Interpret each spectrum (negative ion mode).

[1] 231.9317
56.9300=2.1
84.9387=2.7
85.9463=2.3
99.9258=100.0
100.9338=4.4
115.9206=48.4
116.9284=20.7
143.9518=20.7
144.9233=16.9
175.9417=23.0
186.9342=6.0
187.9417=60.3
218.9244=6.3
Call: Likely inorganic or metal-containing ion. Estimated probability 0.80. Elutes at 1.5 min. Collision energy 57.

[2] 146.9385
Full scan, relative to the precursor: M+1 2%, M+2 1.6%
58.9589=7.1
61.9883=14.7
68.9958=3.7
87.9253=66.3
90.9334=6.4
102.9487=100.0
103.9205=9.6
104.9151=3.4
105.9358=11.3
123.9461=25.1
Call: Likely inorganic or metal-containing ion. Estimated probability 0.80. Elutes at 1.4 min. Collision energy 57.

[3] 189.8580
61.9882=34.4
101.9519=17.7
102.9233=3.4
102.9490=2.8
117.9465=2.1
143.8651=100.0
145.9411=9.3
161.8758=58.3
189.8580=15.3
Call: Likely inorganic or metal-containing ion. A better scan would help confirm this. Estimated probability 0.78. Elutes at 1.4 min. Collision energy 57.

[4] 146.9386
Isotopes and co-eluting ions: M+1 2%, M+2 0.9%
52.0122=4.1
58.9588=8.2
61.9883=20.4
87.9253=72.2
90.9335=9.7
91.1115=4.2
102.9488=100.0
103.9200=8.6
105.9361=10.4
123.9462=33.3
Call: Likely inorganic or metal-containing ion. Estimated probability 0.80. Elutes at 1.5 min. Collision energy 57.

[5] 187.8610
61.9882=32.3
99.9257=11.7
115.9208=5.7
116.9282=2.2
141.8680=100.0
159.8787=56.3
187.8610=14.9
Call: Likely inorganic or metal-containing ion. Estimated probability 0.80. Elutes at 1.5 min. Collision energy 57.

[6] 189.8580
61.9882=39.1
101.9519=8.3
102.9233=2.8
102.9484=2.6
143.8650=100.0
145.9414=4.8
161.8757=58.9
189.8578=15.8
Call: Likely inorganic or metal-containing ion. A better scan would help confirm this. Estimated probability 0.78. Elutes at 1.5 min. Collision energy 57.

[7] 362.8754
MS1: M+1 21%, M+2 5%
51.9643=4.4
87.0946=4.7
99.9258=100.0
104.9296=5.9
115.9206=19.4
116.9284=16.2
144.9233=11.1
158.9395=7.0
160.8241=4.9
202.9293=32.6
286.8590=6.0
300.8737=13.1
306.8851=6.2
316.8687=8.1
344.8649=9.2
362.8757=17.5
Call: Likely inorganic or metal-containing ion. Estimated probability 0.80. Elutes at 1.5 min. Collision energy 57.

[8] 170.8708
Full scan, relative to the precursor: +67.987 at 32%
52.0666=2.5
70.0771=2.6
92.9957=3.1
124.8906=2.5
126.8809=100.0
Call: Likely inorganic or metal-containing ion. Estimated probability 0.80. Elutes at 1.5 min. Collision energy 57.

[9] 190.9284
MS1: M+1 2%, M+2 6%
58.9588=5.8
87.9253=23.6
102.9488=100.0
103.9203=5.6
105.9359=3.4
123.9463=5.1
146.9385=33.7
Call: Likely inorganic or metal-containing ion. Estimated probability 0.80. Elutes at 1.5 min. Collision energy 57.

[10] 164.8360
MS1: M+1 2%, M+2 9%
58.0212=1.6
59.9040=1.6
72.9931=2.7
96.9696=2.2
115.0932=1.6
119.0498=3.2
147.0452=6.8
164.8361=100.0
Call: No confident formula. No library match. Elutes at 1.4 min. Collision energy 57.

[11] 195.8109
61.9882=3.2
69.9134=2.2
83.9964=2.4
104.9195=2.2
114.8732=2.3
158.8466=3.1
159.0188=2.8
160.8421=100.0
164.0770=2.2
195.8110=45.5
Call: Likely inorganic or metal-containing ion. A better scan would help confirm this. Estimated probability 0.78. Elutes at 1.5 min. Collision energy 57.

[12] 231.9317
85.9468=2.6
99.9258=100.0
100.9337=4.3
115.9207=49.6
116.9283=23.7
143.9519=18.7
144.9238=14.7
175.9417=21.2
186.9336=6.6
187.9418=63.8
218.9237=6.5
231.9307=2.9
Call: Likely inorganic or metal-containing ion. Estimated probability 0.80. Elutes at 1.5 min. Collision energy 57.

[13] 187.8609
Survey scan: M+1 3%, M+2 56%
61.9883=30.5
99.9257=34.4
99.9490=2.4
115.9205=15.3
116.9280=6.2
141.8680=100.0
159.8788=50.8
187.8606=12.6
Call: Likely inorganic or metal-containing ion. Estimated probability 0.80. Elutes at 1.4 min. Collision energy 57.

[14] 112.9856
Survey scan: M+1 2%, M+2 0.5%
68.9957=100.0 = CF3-
112.9854=3.1 = precursor
Call: [M-H]- of C2HF3O2; best candidate, uncertain: Trifluoroacetic acid, O=C(O)C(F)(F)F. Likely class: Carboxylic acids and derivatives. A better scan would help confirm this. Estimated probability 0.51. Elutes at 1.5 min. Collision energy 57.
Chance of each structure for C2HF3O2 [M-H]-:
  Trifluoroacetic acid, O=C(O)C(F)(F)F (0.51)
  2,2-difluoro-2-hydroxyacetyl fluoride, O=C(F)C(O)(F)F (0.08)
  3,3,4-trifluorodioxetane, FC1OOC1(F)F (0.03)
  not listed (0.38)

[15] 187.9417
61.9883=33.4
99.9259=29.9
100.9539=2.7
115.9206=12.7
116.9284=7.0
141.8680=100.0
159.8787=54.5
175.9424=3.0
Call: Likely inorganic or metal-containing ion. Estimated probability 0.80. The spectrum may be mixed. Elutes at 1.6 min. Collision energy 57.

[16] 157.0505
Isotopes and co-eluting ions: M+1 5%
99.9259=6.8
113.0609=100.0 = C6H9O2-
157.0502=20.3 = precursor
Call: Ion C7H9O4-, likely [M-H]- of C7H10O4; structure open. Estimated probability 0.82. Elutes at 1.4 min. Collision energy 57.

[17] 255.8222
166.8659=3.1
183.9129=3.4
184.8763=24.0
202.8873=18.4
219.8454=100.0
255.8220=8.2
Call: Likely inorganic or metal-containing ion. Estimated probability 0.80. Elutes at 1.5 min. Collision energy 57.

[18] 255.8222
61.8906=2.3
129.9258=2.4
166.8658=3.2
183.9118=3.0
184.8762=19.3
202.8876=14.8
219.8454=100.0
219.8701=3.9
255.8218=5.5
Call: Likely inorganic or metal-containing ion. Estimated probability 0.80. Elutes at 1.5 min. Collision energy 57.

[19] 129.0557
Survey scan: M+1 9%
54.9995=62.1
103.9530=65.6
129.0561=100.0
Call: The ion is C6H9O3-. A better scan would help confirm this. Elutes at 1.5 min. Collision energy 57.

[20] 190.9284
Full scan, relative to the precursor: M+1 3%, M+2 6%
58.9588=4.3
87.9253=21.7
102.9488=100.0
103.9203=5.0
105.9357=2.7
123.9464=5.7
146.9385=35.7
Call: Likely inorganic or metal-containing ion. Estimated probability 0.80. Elutes at 1.5 min. Collision energy 57.

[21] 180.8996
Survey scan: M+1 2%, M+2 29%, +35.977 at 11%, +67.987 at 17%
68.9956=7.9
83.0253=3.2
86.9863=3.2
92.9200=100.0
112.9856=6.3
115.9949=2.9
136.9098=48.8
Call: Likely inorganic or metal-containing ion. A better scan would help confirm this. Estimated probability 0.78. Elutes at 1.5 min. Collision energy 57.

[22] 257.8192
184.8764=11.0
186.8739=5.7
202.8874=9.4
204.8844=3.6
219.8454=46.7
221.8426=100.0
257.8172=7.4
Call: Likely inorganic or metal-containing ion. Estimated probability 0.80. Elutes at 1.5 min. Collision energy 57.

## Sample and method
Source: Homo sapiens; Rickettsia parkeri
Instrument: Thermo Q Exactive HF hybrid Orbitrap
Run details: strain: A549; treatment: Rickettsia parkeri infection; material: A549 cells; time: 4 days; genotype: Rickettsia parkeri & human
Project: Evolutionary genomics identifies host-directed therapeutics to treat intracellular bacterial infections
